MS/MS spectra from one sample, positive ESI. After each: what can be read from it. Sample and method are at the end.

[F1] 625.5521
abundant (30-100%):
115.0864 [C5H11N2O+],625.5500 [precursor]
less abundant (5-30%):
70.0649 [C4H8N+],133.0972 [C5H13N2O2+],352.2847 [C21H38NO3+],623.0326
low abundance (0-5%):
83.0851,159.0779
Call: Ion C37H73N2O5+, likely [M+H]+ of C37H72N2O5; structure open. Class: Carboxylic acids and derivatives. Observed at 1026 s.
Ranked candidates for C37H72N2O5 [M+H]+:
CCCCCCCCCCCCCCCC(=O)OC(CCCCCCCCCCCCC)CC(=O)NC(CCCN)C(=O)O (20%)
CCCCCCCCCCCCCCCC(=O)OC(CCCCCCCC)CCCCCCC(=O)NC(CCCN)C(=O)O (5%)
something else (75%)

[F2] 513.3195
abundant (30-100%):
341.3047 [C21H41O3+ (C3H9O6P lost)]
less abundant (5-30%):
95.0850 [C7H11+],98.9837 [H4O4P+],155.0096 [C3H8O5P+],477.2953 [C24H46O7P+ (2 H2O lost)]
low abundance (0-5%):
83.0857,247.0588
Call: A weak lead: LPG 18:0, C24H49O9P, [M+H]+. Observed at 814 s.

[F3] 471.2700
abundant (30-100%):
299.2585 [C18H35O3+ (C3H9O6P lost)]
less abundant (5-30%):
98.9841 [H4O4P+],155.0114
low abundance (0-5%):
71.0856 [C5H11+]
Call: A weak lead: LPG 15:0, C21H43O9P, [M+H]+. Observed at 707 s.

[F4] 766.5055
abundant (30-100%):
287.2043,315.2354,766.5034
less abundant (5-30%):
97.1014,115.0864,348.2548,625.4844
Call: Neutral losses: C2H8NO4P to 625.4844. Low-mass fragments fit 115.0864 C5H11N2O+, 97.1014 C7H13+. Formula: undetermined. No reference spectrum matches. Observed at 1013 s.

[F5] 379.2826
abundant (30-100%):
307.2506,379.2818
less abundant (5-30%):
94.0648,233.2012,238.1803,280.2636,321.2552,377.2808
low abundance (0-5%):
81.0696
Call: Ion formula C21H40NaO4+; adduct and structure open. Another ion of the same compound would help confirm this. Much of the strong signal is not assigned to this ion. Observed at 966 s.

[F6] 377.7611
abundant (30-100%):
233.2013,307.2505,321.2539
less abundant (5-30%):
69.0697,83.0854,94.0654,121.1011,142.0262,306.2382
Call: Low-mass fragments fit 121.1011 C9H13+, 94.0654 C6H8N+, 83.0854 C6H11+, 69.0697 C5H9+. Formula: undetermined. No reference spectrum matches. Observed at 969 s.

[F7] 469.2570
abundant (30-100%):
297.2422 [C18H33O3+ (C3H9O6P lost)]
less abundant (5-30%):
83.0856 [C6H11+],98.9845 [H4O4P+],121.1007 [C9H13+],155.0097 [C3H8O5P+]
low abundance (0-5%):
95.0862
Call: Ion C21H42O9P+, likely [M+H]+ of C21H41O9P; structure open. Class: Glycerophospholipids. Observed at 669 s.

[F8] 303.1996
abundant (30-100%):
285.1882 [C16H29O2S+ (H2O lost)]
less abundant (5-30%):
67.0538 [C5H7+],81.0699 [C6H9+],95.0855 [C7H11+],109.1012 [C8H13+ (C8H18O3S lost)],121.1008 [C9H13+ (C7H18O3S lost)]
low abundance (0-5%):
203.1790
Call: Best ion formula, uncertain: C16H31O3S+. Observed at 619 s.

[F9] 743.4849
abundant (30-100%):
115.0866,195.0027 [C3H9NaO6P+],743.4805 [precursor]
less abundant (5-30%):
81.0696 [C6H9+],95.0855 [C7H11+]
Call: Best ion formula, uncertain: C38H73NaO10P+. Observed at 1246 s.

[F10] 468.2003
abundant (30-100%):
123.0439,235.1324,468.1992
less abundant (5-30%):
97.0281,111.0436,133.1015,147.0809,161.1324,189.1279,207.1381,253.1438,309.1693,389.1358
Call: Low-mass fragments fit 161.1324 C12H17+, 133.1015 C10H13+, 123.0439 C7H7O2+, 111.0436 C6H7O2+, 97.0281 C5H5O2+. Formula candidates: C19H35NO10P+ (100% of fragment height). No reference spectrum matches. Observed at 401 s.

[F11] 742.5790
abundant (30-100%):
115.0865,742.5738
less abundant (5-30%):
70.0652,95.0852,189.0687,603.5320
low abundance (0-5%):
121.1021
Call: Low-mass fragments fit 115.0865 C5H11N2O+, 95.0852 C7H11+, 70.0652 C4H8N+. Formula: undetermined. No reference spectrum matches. Observed at 1084 s.

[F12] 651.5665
abundant (30-100%):
115.0863 [C5H11N2O+],651.5659 [precursor]
less abundant (5-30%):
70.0647 [C4H8N+],133.0979 [C5H13N2O2+],192.1376 [C12H18NO+]
low abundance (0-5%):
95.0851,378.3001 [C23H40NO3+]
Call: Tentatively CCCCCCCCC=CCCCCCCCCCCCC(=O)OC(CCCCC)CCCCCC(=O)NC(CCCN)C(=O)O or a related isomer (C39H74N2O5, [M+H]+). Class: Carboxylic acids and derivatives. Observed at 983 s.

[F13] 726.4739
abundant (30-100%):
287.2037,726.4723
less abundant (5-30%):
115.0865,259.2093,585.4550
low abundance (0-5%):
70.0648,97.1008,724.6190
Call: Neutral losses: C2H8NO4P to 585.4550. Low-mass fragments fit 115.0865 C5H11N2O+. Formula: undetermined. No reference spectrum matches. Observed at 945 s.

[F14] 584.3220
abundant (30-100%):
122.0600 [C7H8NO+],140.0704 [C7H10NO2+],158.0809 [C7H12NO3+],176.0917 [C7H14NO4+],311.2586 [C19H35O3+],530.2869 [C26H45NO8P+ (3 H2O lost)],584.3187 [precursor]
less abundant (5-30%):
86.0600 [C4H8NO+],95.0849 [C7H11+],110.0606 [C6H8NO+],135.1166 [C10H15+],220.0377,274.0684 [C7H17NO8P+],512.2771 [C26H43NO7P+ (H8O4 lost)]
low abundance (0-5%):
194.1015
Call: Ion C26H51NO11P+, likely [M+H]+ of C26H50NO11P; structure open. Observed at 699 s.

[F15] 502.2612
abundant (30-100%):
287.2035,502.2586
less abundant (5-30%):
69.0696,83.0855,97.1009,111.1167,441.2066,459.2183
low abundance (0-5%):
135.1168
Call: Low-mass fragments fit 111.1167 C8H15+, 97.1009 C7H13+, 83.0855 C6H11+, 69.0696 C5H9+. Formula: undetermined. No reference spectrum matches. Observed at 537 s.

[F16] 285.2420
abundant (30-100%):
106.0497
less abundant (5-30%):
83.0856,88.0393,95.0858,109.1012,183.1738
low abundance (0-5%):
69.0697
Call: Low-mass fragments fit 109.1012 C8H13+, 95.0858 C7H11+, 83.0856 C6H11+. Formula: undetermined. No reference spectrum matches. Observed at 660 s.

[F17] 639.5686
abundant (30-100%):
115.0863 [C5H11N2O+],639.5654 [precursor]
less abundant (5-30%):
70.0648 [C4H8N+],133.0974 [C5H13N2O2+]
low abundance (0-5%):
97.1015,352.2849 [C21H38NO3+]
Call: Ion C38H75N2O5+, likely [M+H]+ of C38H74N2O5; structure open. Class: Carboxylic acids and derivatives. Observed at 1362 s.
Ranked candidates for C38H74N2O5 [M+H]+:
CCCCCCCCCCCCCCCCC(=O)OC(CCCCCCCCCCCCC)CC(=O)NC(CCCN)C(=O)O (in silico) (8%)
CCCCCCCCCCCCCCCCC(=O)OC(CCCCCCCC)CCCCCCC(=O)NC(CCCN)C(=O)O (3%)
CC(C)CCCCCCCCCCCCCC(=O)OC(CCCCCCCCCCC(C)C)CC(=O)NC(CCCN)C(=O)O (in silico) (3%)
something else (86%)

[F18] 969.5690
abundant (30-100%):
313.2738 [C19H37O3+]
less abundant (5-30%):
155.0106 [C3H8O5P+],449.2658 [C22H42O7P+],467.2766 [C22H44O8P+],485.2870 [C22H46O9P+]
low abundance (0-5%):
393.2413
Call: A weak lead: LPG 16:0, C22H45O9P, [2M+H]+. Another ion of the same compound would help confirm this. Observed at 735 s.

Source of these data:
Species: Vibrio
MS platform: impact II
Extract: Lyophilized
Strain: Ofav2-20
Medium: agar
Data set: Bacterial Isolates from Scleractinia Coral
